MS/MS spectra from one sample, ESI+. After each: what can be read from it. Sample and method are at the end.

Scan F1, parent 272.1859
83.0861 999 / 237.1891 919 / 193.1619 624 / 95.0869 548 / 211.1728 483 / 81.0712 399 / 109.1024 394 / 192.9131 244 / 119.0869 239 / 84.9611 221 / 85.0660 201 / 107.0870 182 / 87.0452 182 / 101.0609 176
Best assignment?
Tentative composition C14H26NO4+. This scan alone may not settle the call. tR 4.9 min.

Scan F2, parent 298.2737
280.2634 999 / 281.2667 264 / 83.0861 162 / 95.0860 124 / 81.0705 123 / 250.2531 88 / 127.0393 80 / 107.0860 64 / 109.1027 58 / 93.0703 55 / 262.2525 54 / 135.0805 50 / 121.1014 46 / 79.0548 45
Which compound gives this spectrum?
Tentatively the lipid SPB 18:2;O2 (C18H35NO2, [M+H]+). (p = 0.60). tR 4.9 min.
Annotated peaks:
79.0548 C6H7+
81.0705 C6H9+
83.0861 C6H11+
93.0703 C7H9+
95.0860 C7H11+
107.0860 C8H11+
121.1014 C9H13+
135.0805 C9H11O+
250.2531 C17H32N+
280.2634 C18H34NO+

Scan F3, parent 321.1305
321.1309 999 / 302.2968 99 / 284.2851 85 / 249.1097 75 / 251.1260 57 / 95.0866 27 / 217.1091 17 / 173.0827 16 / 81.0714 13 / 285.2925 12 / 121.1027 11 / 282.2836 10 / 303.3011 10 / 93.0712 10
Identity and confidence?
Tentative composition C15H22NaO6+. This scan alone may not settle the call. tR 4.9 min.

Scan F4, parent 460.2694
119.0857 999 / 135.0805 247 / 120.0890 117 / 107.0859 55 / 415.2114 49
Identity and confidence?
Likely formula C26H34O6 ([M+NH4]+, ion C26H38NO6+). This scan alone may not settle the call. (p = 0.73). tR 4.9 min.
Annotated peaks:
107.0859 C8H11+
119.0857 C9H11+
135.0805 C9H11O+
415.2114 C24H31O6+

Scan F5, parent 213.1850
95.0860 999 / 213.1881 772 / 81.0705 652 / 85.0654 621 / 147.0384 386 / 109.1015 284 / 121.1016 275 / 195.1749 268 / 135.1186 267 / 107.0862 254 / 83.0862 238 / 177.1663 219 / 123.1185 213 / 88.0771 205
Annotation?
Losses from the precursor: H2O to 195.1749. Fragments with one fitting formula: 109.1015 C8H13+, 95.0860 C7H11+, 85.0654 C5H9O+, 83.0862 C6H11+, 81.0705 C6H9+. tR 4.9 min.

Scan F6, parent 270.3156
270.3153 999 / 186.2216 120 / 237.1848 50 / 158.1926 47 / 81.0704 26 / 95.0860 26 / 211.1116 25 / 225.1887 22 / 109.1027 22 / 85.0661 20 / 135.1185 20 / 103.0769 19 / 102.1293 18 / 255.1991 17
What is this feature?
Composition C18H40N+; not identified further. tR 4.9 min.

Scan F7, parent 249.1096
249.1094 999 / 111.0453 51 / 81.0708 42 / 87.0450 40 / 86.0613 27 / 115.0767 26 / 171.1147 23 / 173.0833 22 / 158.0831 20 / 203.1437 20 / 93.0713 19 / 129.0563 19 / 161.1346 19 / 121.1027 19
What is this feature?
Tentative composition C12H18NaO4+. This scan alone may not settle the call. tR 4.9 min.

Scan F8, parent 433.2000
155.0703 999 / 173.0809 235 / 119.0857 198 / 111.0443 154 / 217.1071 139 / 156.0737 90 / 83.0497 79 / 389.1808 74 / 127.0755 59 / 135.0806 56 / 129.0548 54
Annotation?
Fragments with one fitting formula: 135.0806 C9H11O+, 129.0548 C6H9O3+, 127.0755 C7H11O2+, 119.0857 C9H11+, 111.0443 C6H7O2+, 83.0497 C5H7O+. tR 4.9 min.

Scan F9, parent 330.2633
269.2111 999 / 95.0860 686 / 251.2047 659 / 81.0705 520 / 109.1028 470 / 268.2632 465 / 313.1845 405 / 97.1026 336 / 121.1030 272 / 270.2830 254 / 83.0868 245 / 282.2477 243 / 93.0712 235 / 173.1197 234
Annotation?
Composition C18H36NO4+; not identified further. tR 5.0 min.

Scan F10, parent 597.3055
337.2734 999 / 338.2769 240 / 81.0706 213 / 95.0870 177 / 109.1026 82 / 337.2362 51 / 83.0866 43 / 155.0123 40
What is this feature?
Tentatively the lipid LPI 18:2 (C27H49O12P, [M+H]+). (p = 0.64). tR 5.0 min.
Annotated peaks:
81.0706 C6H9+
83.0866 C6H11+
337.2734 C21H37O3+

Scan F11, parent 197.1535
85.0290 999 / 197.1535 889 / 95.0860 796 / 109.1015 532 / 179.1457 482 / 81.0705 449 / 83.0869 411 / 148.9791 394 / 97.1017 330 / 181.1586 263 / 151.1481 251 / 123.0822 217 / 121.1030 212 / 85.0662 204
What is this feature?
Composition C12H21O2+; not identified further. tR 5.0 min.

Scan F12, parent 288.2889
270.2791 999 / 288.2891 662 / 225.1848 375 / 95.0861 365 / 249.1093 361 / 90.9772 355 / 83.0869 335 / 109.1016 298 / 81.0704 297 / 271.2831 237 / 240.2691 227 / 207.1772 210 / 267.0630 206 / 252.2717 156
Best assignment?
Tentative composition C17H38NO2+. tR 5.0 min.

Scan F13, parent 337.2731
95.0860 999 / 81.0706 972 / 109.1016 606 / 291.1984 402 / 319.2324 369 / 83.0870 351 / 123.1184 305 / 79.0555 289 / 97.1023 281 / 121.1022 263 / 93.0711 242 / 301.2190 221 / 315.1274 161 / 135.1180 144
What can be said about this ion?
Fragments with one fitting formula: 121.1022 C9H13+, 109.1016 C8H13+, 95.0860 C7H11+, 81.0706 C6H9+. Formula candidates: C21H37O3+ 0.36. tR 5.0 min.

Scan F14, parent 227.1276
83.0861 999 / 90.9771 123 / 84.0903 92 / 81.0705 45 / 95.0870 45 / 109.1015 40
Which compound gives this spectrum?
[M+H]+ of C12H18O4; a weak lead is 1,6-Bis(acryloyloxy)hexane, C=CC(=O)OCCCCCCOC(=O)C=C or something close to it. (p = 0.54). tR 5.0 min.
Candidates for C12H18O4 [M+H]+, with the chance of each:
1,6-Bis(acryloyloxy)hexane, C=CC(=O)OCCCCCCOC(=O)C=C: 0.47
(3-methyl-5-prop-2-enoyloxypentyl) prop-2-enoate, C=CC(=O)OCCC(C)CCOC(=O)C=C: 0.08
5-prop-2-enoyloxyhexyl prop-2-enoate, C=CC(=O)OCCCCC(C)OC(=O)C=C: 0.04
2-prop-2-enoyloxyhexyl prop-2-enoate, C=CC(=O)OCC(CCCC)OC(=O)C=C: 0.04
not listed: 0.37
Annotated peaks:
81.0705 C6H9+
83.0861 C6H11+
109.1015 C8H13+

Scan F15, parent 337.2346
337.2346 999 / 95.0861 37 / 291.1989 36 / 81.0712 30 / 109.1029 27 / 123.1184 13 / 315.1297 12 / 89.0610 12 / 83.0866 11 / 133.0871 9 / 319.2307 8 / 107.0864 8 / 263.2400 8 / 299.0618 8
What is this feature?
Tentative composition C18H34NaO4+. This scan alone may not settle the call. tR 5.1 min.

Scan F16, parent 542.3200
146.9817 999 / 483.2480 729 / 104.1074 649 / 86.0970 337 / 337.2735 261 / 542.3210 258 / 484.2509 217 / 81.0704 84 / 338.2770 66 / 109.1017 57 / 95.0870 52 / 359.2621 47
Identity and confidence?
Likely formula C26H50NO7P ([M+Na]+, ion C26H50NNaO7P+). Class: Glycerophospholipids. (p = 0.96). tR 5.1 min.
Annotated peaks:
81.0704 C6H9+
86.0970 C5H12N+
104.1074 C5H14NO+
109.1017 C8H13+
146.9817 C2H5NaO4P+
483.2480 C23H41NaO7P+
542.3210 precursor

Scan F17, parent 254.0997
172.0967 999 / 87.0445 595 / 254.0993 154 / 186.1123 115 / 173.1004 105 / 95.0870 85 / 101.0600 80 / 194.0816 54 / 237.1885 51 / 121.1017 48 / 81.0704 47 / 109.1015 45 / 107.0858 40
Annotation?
Tentatively 2-[acetyl(2-acetyloxyethyl)amino]ethyl acetate, CC(=O)OCCN(CCOC(C)=O)C(C)=O (C10H17NO5, [M+Na]+). (p = 0.62). tR 5.1 min.
Candidates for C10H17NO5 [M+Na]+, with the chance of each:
2-[acetyl(2-acetyloxyethyl)amino]ethyl acetate, CC(=O)OCCN(CCOC(C)=O)C(C)=O: 0.62
not listed: 0.38
Annotated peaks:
81.0704 C6H9+
87.0445 C4H7O2+
101.0600 C5H9O2+
107.0858 C8H11+
109.1015 C8H13+
121.1017 C9H13+
172.0967 C8H14NO3+
186.1123 C9H16NO3+
194.0816 C10H12NO3+
254.0993 precursor

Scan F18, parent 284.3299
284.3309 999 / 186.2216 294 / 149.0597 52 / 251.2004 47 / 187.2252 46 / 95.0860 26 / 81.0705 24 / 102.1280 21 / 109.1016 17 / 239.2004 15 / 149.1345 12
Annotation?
Tentative composition C19H42N+. Class: Organonitrogen compounds. (p = 0.77). tR 5.1 min.
Annotated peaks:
102.1280 C6H16N+
186.2216 C12H28N+
284.3309 precursor

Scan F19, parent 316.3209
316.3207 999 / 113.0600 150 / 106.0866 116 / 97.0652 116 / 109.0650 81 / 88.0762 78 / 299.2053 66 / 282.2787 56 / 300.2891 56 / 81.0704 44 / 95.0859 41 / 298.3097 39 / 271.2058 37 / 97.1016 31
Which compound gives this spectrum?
Tentative composition C19H42NO2+. tR 5.1 min.

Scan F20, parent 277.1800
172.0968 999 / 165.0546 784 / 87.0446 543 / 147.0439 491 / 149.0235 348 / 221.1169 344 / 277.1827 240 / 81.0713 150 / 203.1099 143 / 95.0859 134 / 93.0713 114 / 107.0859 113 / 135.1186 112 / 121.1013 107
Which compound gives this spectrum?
Tentative composition C17H25O3+. (p = 0.87). tR 5.1 min.
Annotated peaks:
87.0446 C4H7O2+
95.0859 C7H11+
107.0859 C8H11+
121.1013 C9H13+
147.0439 C9H7O2+
149.0235 C8H5O3+
165.0546 C9H9O3+
221.1169 C13H17O3+
277.1827 precursor

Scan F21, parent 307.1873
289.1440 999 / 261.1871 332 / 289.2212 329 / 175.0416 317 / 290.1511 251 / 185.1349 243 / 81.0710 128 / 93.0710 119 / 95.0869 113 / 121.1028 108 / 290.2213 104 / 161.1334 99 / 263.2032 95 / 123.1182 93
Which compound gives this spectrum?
No confident match or formula. tR 5.1 min.

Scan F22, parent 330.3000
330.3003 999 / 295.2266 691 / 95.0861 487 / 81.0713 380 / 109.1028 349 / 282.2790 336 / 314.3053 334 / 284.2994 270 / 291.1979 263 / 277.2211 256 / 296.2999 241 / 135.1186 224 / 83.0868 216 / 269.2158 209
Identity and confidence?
Composition C19H40NO3+; not identified further. This scan alone may not settle the call. tR 5.1 min.

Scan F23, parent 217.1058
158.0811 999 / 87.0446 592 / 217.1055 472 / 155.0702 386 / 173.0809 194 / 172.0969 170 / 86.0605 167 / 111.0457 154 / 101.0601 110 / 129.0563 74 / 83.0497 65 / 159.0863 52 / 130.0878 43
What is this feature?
Tentative composition C9H14N4NaO+. This spectrum alone may not be enough to confirm it. tR 5.2 min.

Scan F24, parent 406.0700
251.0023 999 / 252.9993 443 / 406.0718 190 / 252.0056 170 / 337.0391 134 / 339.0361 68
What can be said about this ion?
[M+H]+ of C19H17Cl2N3O3, probably Difenoconazole, CC1COC(Cn2cncn2)(c2ccc(Oc3ccc(Cl)cc3)cc2Cl)O1. Class: Benzene and substituted derivatives. (p = 0.89). tR 5.2 min.
Candidates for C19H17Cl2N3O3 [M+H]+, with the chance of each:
Difenoconazole, CC1COC(Cn2cncn2)(c2ccc(Oc3ccc(Cl)cc3)cc2Cl)O1: 0.89
not listed: 0.11
Annotated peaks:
251.0023 C13H9Cl2O+
406.0718 precursor

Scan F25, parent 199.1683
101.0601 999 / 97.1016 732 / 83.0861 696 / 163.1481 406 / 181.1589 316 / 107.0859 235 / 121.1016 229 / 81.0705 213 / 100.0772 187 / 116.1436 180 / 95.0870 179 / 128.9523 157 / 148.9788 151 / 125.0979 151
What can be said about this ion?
Likely formula C12H22O2 ([M+H]+, ion C12H23O2+). (p = 0.79). tR 5.2 min.
Annotated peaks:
81.0705 C6H9+
83.0861 C6H11+
97.1016 C7H13+
101.0601 C5H9O2+
107.0859 C8H11+
121.1016 C9H13+
163.1481 C12H19+
181.1589 C12H21O+

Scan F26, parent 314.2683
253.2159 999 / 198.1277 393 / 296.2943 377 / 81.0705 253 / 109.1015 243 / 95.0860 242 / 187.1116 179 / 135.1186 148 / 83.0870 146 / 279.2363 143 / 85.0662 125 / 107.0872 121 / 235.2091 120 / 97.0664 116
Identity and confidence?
Tentative composition C18H36NO3+. This spectrum alone may not be enough to confirm it. Some main peaks are unassigned, so the spectrum may be mixed. tR 5.2 min.

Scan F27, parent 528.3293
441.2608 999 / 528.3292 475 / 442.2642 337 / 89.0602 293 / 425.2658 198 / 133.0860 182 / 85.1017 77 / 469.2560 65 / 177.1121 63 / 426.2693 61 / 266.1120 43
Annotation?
Probably LDGTS 19:5, C29H47NO6, as [M+Na]+. Another ion of the same compound would help confirm this. (p = 0.72). tR 5.2 min.
Annotated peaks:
85.1017 C6H13+
425.2658 C25H38NaO4+
441.2608 C25H38NaO5+
469.2560 C26H38NaO6+
528.3292 precursor

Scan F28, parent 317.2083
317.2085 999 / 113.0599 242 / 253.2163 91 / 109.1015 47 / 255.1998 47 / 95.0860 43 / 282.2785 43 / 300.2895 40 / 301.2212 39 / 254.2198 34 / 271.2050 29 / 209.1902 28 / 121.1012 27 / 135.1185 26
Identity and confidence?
Tentative composition C18H30NaO3+. (p = 0.72). tR 5.2 min.
Annotated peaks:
95.0860 C7H11+
109.1015 C8H13+
113.0599 C6H9O2+
121.1012 C9H13+
209.1902 C14H25O+
253.2163 C16H29O2+
271.2050 C17H28NaO+
317.2085 precursor

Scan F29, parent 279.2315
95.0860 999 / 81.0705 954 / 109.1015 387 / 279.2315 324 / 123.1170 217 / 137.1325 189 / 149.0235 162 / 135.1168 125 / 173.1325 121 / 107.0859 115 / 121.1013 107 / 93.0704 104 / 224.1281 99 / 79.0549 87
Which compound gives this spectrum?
Probably FA 18:3, C18H30O2, as [M+H]+. (p = 0.83). tR 5.2 min.
Annotated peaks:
79.0549 C6H7+
81.0705 C6H9+
93.0704 C7H9+
95.0860 C7H11+
107.0859 C8H11+
109.1015 C8H13+
121.1013 C9H13+
123.1170 C9H15+
135.1168 C10H15+
137.1325 C10H17+
279.2315 precursor

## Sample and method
Species: Zea mays
Acquired on: Q-Exactive
Method: Q-Exactive LC-MS/MS
Study: 3D-Maize I
Accession: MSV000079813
